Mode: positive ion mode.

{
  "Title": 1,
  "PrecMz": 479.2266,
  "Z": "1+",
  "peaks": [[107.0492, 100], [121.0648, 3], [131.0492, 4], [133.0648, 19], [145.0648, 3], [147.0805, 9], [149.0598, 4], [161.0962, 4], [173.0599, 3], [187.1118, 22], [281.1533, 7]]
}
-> Tentatively OCC1OC(OC(CCc2ccc(O)cc2)CC(O)CCc2ccc(O)cc2)C(O)C(O)C1O or a related isomer (C25H34O9, [M+H]+). Retention time: 2.8 min.
Assigned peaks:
  281.1533 C19H21O2+
  187.1118 C13H15O+
  149.0598 C9H9O2+
  147.0805 C10H11O+
  133.0648 C9H9O+
  107.0492 C7H7O+
Chance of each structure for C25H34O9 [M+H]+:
  OCC1OC(OC(CCc2ccc(O)cc2)CC(O)CCc2ccc(O)cc2)C(O)C(O)C1O 61%
  OCC1OC(OC(CCCCc2ccc(O)c(O)c2)CCc2ccc(O)cc2)C(O)C(O)C1O 5%
  not listed 34%

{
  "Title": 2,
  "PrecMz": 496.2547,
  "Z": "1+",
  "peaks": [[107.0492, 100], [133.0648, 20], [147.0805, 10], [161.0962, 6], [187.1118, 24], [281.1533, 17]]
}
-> Tentatively OCC1OC(OC(CCc2ccc(O)cc2)CC(O)CCc2ccc(O)cc2)C(O)C(O)C1O or a related isomer (C25H34O9, [M+NH4]+). Retention time: 2.8 min.
Assigned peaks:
  187.1118 C13H15O+
  161.0962 C11H13O+
  147.0805 C10H11O+
  133.0648 C9H9O+
  107.0492 C7H7O+
Chance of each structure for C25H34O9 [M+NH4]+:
  OCC1OC(OC(CCc2ccc(O)cc2)CC(O)CCc2ccc(O)cc2)C(O)C(O)C1O 52%
  OCC1OC(OC(CCc2ccc(O)cc2)C(O)CCCc2ccc(O)cc2)C(O)C(O)C1O 6%
  not listed 42%

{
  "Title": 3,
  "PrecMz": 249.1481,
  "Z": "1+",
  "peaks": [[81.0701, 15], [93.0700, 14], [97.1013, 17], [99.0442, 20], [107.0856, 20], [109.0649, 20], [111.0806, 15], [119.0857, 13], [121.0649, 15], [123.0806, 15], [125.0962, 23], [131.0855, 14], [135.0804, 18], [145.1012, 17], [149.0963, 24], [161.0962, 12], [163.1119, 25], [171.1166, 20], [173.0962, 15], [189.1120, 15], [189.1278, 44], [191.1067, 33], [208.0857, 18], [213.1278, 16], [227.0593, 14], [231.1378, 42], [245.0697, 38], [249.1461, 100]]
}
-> Losses from the precursor: H2O to 231.1378, 2 H2O to 213.1278, C2H4O2 to 189.1278. Low-mass fragments fit 171.1166 C13H15+, 163.1119 C11H15O+, 149.0963 C10H13O+, 145.1012 C11H13+, 131.0855 C10H11+, 121.0649 C8H9O+, 119.0857 C9H11+, 111.0806 C7H11O+, 109.0649 C7H9O+, 107.0856 C8H11+, 99.0442 C5H7O2+, 97.1013 C7H13+, 93.0700 C7H9+, 81.0701 C6H9+. Retention time: 2.8 min.

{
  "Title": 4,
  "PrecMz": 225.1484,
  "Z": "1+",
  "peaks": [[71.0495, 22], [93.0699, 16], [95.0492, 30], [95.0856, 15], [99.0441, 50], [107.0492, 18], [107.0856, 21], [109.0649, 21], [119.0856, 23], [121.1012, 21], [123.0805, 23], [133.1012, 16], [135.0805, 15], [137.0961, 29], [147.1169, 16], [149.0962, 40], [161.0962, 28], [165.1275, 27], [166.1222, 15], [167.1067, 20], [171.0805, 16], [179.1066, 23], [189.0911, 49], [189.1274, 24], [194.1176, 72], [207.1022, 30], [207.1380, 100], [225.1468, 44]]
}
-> C13H21O3+; most likely C13H20O3 as [M+H]+. No structure assigned. Retention time: 2.8 min.
Assigned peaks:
  225.1468 precursor
  207.1380 C13H19O2+
  189.1274 C13H17O+
  179.1066 C11H15O2+
  167.1067 C10H15O2+
  165.1275 C11H17O+
  161.0962 C11H13O+
  149.0962 C10H13O+
  147.1169 C11H15+
  137.0961 C9H13O+
  135.0805 C9H11O+
  119.0856 C9H11+
  109.0649 C7H9O+
  107.0856 C8H11+
  107.0492 C7H7O+
  99.0441 C5H7O2+
  95.0856 C7H11+
  95.0492 C6H7O+
  93.0699 C7H9+
  71.0495 C4H7O+

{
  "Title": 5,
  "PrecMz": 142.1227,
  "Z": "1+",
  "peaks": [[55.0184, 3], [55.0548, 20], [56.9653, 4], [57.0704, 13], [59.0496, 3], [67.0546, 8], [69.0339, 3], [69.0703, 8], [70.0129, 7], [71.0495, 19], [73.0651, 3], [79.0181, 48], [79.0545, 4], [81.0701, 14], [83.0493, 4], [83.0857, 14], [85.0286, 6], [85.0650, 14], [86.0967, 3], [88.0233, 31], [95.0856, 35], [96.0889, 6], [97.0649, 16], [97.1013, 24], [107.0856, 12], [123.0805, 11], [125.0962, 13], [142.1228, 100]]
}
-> Tentative composition C8H16NO+. Another ion of the same compound would help confirm this. Retention time: 2.8 min.
Assigned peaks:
  142.1228 precursor
  107.0856 C8H11+
  97.1013 C7H13+
  97.0649 C6H9O+
  95.0856 C7H11+
  86.0967 C5H12N+
  85.0650 C5H9O+
  83.0857 C6H11+
  83.0493 C5H7O+
  81.0701 C6H9+
  79.0545 C6H7+
  73.0651 C4H9O+
  71.0495 C4H7O+
  69.0703 C5H9+
  69.0339 C4H5O+
  67.0546 C5H7+
  59.0496 C3H7O+
  57.0704 C4H9+
  55.0548 C4H7+
  55.0184 C3H3O+

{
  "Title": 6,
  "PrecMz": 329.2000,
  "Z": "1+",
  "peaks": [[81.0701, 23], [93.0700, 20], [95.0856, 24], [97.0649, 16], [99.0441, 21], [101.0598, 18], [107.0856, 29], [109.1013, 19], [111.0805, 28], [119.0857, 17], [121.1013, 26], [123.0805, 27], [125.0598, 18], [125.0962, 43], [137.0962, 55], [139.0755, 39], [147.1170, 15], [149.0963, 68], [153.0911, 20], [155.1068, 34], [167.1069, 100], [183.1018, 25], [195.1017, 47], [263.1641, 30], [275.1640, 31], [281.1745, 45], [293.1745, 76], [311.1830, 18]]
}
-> Low-mass fragments fit 155.1068 C9H15O2+, 149.0963 C10H13O+, 147.1170 C11H15+, 137.0962 C9H13O+, 125.0598 C7H9O2+, 119.0857 C9H11+, 111.0805 C7H11O+, 109.1013 C8H13+, 107.0856 C8H11+, 101.0598 C5H9O2+, 99.0441 C5H7O2+, 97.0649 C6H9O+, 95.0856 C7H11+, 93.0700 C7H9+, 81.0701 C6H9+. Retention time: 2.8 min.

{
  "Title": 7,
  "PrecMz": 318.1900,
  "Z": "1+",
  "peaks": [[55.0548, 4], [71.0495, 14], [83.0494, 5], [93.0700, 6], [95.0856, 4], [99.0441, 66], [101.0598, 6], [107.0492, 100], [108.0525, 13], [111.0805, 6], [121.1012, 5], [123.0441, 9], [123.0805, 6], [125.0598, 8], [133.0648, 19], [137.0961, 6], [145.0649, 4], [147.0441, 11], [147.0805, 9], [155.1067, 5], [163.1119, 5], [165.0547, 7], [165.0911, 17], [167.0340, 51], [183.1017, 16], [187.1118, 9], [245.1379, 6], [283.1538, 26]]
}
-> C15H28NO6+; most likely C15H24O6 as [M+NH4]+. No structure assigned. Retention time: 2.7 min.
Assigned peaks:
  283.1538 C15H23O5+
  245.1379 C12H21O5+
  187.1118 C13H15O+
  183.1017 C10H15O3+
  167.0340 C8H7O4+
  165.0911 C10H13O2+
  165.0547 C9H9O3+
  163.1119 C11H15O+
  155.1067 C9H15O2+
  147.0805 C10H11O+
  147.0441 C9H7O2+
  145.0649 C10H9O+
  137.0961 C9H13O+
  133.0648 C9H9O+
  125.0598 C7H9O2+
  123.0441 C7H7O2+
  111.0805 C7H11O+
  107.0492 C7H7O+
  101.0598 C5H9O2+
  99.0441 C5H7O2+
  95.0856 C7H11+
  93.0700 C7H9+
  83.0494 C5H7O+
  71.0495 C4H7O+
  55.0548 C4H7+

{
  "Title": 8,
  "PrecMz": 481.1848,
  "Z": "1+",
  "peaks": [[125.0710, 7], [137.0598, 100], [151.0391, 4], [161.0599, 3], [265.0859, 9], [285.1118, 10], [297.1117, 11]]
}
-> C27H29O8+; most likely C27H28O8 as [M+H]+. No structure assigned. Retention time: 2.7 min.
Assigned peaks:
  297.1117 C18H17O4+
  285.1118 C17H17O4+
  265.0859 C17H13O3+
  137.0598 C8H9O2+

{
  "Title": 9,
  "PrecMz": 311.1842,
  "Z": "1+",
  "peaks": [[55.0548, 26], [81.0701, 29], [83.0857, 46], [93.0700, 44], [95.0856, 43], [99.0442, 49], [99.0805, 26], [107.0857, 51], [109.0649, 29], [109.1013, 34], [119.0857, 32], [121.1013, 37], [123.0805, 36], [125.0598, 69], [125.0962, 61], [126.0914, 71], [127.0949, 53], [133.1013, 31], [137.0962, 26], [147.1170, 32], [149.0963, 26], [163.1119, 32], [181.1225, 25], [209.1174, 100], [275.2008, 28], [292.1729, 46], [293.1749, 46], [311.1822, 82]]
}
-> Losses from the precursor: H2O to 293.1749. Low-mass fragments fit 163.1119 C11H15O+, 149.0963 C10H13O+, 147.1170 C11H15+, 137.0962 C9H13O+, 126.0914 C7H12NO+, 125.0598 C7H9O2+, 119.0857 C9H11+, 109.1013 C8H13+, 109.0649 C7H9O+, 107.0857 C8H11+, 99.0805 C6H11O+, 99.0442 C5H7O2+, 95.0856 C7H11+, 93.0700 C7H9+, 83.0857 C6H11+, 81.0701 C6H9+, 55.0548 C4H7+. Retention time: 2.8 min.

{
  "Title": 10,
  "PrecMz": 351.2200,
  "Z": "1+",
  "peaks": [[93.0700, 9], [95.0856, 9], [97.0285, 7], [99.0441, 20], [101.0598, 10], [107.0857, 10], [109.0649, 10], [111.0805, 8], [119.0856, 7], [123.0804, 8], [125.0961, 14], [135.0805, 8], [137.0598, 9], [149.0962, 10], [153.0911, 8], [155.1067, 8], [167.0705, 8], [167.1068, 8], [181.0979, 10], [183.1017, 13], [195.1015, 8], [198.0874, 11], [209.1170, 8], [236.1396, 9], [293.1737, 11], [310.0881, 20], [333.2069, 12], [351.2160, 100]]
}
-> Low-mass fragments fit 149.0962 C10H13O+, 135.0805 C9H11O+, 119.0856 C9H11+, 111.0805 C7H11O+, 109.0649 C7H9O+, 107.0857 C8H11+, 101.0598 C5H9O2+, 99.0441 C5H7O2+, 97.0285 C5H5O2+, 95.0856 C7H11+, 93.0700 C7H9+. Retention time: 2.7 min.

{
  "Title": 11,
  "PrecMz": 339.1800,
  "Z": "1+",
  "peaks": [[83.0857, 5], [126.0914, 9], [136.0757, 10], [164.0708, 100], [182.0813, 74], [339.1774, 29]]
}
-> Ion formula C18H27O6+; adduct and structure open. This scan alone may not settle the call. Much of the strong signal is not assigned to this ion. Retention time: 2.8 min.

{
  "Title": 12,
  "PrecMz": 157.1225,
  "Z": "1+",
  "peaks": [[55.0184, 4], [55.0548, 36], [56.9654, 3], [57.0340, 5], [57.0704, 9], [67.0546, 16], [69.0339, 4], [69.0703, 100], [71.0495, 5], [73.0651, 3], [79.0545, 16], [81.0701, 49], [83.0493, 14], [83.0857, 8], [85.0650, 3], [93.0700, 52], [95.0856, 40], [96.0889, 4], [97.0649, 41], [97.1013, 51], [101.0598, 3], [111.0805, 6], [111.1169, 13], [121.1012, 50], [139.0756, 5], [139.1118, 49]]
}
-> Tentatively Delta-nonalactone, CCCCC1CCCC(=O)O1 or a related isomer (C9H16O2, [M+H]+). Class: Lactones. Retention time: 2.8 min.
Assigned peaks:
  139.1118 C9H15O+
  111.1169 C8H15+
  111.0805 C7H11O+
  97.1013 C7H13+
  97.0649 C6H9O+
  95.0856 C7H11+
  93.0700 C7H9+
  83.0857 C6H11+
  83.0493 C5H7O+
  81.0701 C6H9+
  79.0545 C6H7+
  71.0495 C4H7O+
  69.0703 C5H9+
  67.0546 C5H7+
  57.0704 C4H9+
  57.0340 C3H5O+
  55.0548 C4H7+
  55.0184 C3H3O+
Chance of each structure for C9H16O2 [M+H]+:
  Delta-nonalactone, CCCCC1CCCC(=O)O1 28%
  -Nonanolactone, CCCCCC1CCC(=O)O1 14%
  3-Methyl-4-octanolide, CCCCC1OC(=O)CC1C 5%
  4-Hydroxynonenal, CCCCCC(O)C=CC=O 3%
  not listed 50%

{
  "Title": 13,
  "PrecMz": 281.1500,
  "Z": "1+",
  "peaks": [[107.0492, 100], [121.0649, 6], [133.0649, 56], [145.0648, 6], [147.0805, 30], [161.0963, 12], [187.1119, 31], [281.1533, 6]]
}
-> Low-mass fragments fit 121.0649 C8H9O+, 107.0492 C7H7O+. Formula candidates: C14H21N2O4+, score 0.40. Retention time: 2.8 min.

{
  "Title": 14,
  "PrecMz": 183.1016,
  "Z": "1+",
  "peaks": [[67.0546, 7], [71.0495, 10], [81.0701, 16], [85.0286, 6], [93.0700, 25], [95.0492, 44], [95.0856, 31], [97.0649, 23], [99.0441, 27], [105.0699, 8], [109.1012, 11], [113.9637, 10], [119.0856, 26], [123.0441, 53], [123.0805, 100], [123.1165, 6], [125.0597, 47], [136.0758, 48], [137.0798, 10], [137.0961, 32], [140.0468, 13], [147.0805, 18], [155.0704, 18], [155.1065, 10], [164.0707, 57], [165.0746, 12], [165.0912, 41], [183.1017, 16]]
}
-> C10H15O3+; most likely C10H14O3 as [M+H]+. No structure assigned. Retention time: 2.7 min.
Assigned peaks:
  183.1017 precursor
  165.0912 C10H13O2+
  155.1065 C9H15O2+
  155.0704 C8H11O3+
  147.0805 C10H11O+
  140.0468 C7H8O3+•
  137.0961 C9H13O+
  125.0597 C7H9O2+
  123.0441 C7H7O2+
  119.0856 C9H11+
  109.1012 C8H13+
  105.0699 C8H9+
  99.0441 C5H7O2+
  97.0649 C6H9O+
  95.0856 C7H11+
  95.0492 C6H7O+
  93.0700 C7H9+
  85.0286 C4H5O2+
  81.0701 C6H9+
  71.0495 C4H7O+
  67.0546 C5H7+

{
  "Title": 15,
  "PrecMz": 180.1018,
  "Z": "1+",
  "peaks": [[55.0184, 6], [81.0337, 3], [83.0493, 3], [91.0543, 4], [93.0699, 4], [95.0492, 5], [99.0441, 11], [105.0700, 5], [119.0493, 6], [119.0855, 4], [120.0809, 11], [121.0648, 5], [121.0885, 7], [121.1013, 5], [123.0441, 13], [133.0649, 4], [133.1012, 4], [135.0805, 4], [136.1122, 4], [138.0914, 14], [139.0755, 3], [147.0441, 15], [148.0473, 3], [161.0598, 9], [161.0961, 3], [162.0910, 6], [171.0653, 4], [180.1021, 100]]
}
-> Ion formula C10H14NO2+; adduct and structure open. Retention time: 2.8 min.
Assigned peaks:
  180.1021 precursor
  162.0910 C10H12NO+
  139.0755 C8H11O2+
  138.0914 C8H12NO+
  136.1122 C9H14N+
  135.0805 C9H11O+
  133.0649 C9H9O+
  123.0441 C7H7O2+
  121.0648 C8H9O+
  120.0809 C8H10N+
  119.0855 C9H11+
  119.0493 C8H7O+
  105.0700 C8H9+
  99.0441 C5H7O2+
  95.0492 C6H7O+
  93.0699 C7H9+
  91.0543 C7H7+
  83.0493 C5H7O+
  81.0337 C5H5O+
  55.0184 C3H3O+

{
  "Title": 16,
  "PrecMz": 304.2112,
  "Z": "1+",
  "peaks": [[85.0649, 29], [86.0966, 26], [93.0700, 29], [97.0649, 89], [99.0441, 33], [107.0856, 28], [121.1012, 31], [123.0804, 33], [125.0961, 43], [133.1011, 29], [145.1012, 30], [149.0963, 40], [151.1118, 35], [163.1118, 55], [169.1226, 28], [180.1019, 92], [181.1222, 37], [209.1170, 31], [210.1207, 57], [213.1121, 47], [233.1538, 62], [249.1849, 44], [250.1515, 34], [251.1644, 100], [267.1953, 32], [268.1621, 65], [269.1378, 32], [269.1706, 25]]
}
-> Tentative composition C15H30NO5+. Retention time: 2.7 min.
Assigned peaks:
  251.1644 C15H23O3+
  233.1538 C15H21O2+
  209.1170 C12H17O3+
  169.1226 C10H17O2+
  163.1118 C11H15O+
  151.1118 C10H15O+
  149.0963 C10H13O+
  145.1012 C11H13+
  107.0856 C8H11+
  99.0441 C5H7O2+
  97.0649 C6H9O+
  93.0700 C7H9+
  85.0649 C5H9O+

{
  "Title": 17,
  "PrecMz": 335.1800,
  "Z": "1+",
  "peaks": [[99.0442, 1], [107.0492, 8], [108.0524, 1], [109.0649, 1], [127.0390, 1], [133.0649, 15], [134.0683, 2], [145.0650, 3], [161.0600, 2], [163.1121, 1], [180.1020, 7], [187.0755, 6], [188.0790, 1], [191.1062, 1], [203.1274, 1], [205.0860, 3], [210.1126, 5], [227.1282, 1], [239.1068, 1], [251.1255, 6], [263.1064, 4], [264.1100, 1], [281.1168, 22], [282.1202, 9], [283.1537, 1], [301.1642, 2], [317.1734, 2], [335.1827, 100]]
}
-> Low-mass fragments fit 163.1121 C11H15O+, 127.0390 C6H7O3+, 107.0492 C7H7O+. Retention time: 2.8 min.

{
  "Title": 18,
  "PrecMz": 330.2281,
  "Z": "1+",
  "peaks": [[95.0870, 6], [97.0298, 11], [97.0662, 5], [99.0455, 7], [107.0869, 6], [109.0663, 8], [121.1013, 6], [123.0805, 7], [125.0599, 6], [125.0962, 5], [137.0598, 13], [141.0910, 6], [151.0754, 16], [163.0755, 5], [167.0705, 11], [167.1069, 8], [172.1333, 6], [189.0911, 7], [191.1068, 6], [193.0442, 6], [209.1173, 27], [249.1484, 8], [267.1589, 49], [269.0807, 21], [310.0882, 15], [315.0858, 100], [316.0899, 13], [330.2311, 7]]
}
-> Tentative composition C17H32NO5+. This scan alone may not settle the call. Much of the strong signal is not assigned to this ion. Retention time: 2.7 min.

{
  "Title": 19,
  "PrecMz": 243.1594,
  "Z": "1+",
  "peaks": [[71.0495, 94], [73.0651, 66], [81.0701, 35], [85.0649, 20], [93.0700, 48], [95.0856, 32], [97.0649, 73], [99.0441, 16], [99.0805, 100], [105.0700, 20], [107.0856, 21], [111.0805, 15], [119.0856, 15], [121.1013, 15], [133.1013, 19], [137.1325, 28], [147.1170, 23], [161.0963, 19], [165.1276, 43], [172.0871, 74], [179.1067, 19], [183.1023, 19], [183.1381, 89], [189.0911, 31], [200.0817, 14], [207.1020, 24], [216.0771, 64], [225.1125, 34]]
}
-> C13H23O4+; most likely C13H22O4 as [M+H]+. No structure assigned. Retention time: 2.7 min.
Assigned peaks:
  183.1381 C11H19O2+
  183.1023 C10H15O3+
  179.1067 C11H15O2+
  165.1276 C11H17O+
  161.0963 C11H13O+
  147.1170 C11H15+
  137.1325 C10H17+
  119.0856 C9H11+
  111.0805 C7H11O+
  107.0856 C8H11+
  105.0700 C8H9+
  99.0805 C6H11O+
  99.0441 C5H7O2+
  97.0649 C6H9O+
  95.0856 C7H11+
  93.0700 C7H9+
  85.0649 C5H9O+
  81.0701 C6H9+
  73.0651 C4H9O+
  71.0495 C4H7O+

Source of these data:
Organism: Homo sapiens
Acquired on: Q Exactive
Study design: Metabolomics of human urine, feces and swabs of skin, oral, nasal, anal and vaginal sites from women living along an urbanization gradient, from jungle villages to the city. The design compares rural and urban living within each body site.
Sample metadata: material: feces; method: C18 positive ESI, Q Exactive; clinical group: healthy; extract: ethanol-water (9:1)
Dataset: Amerindians UrbanizationGradient
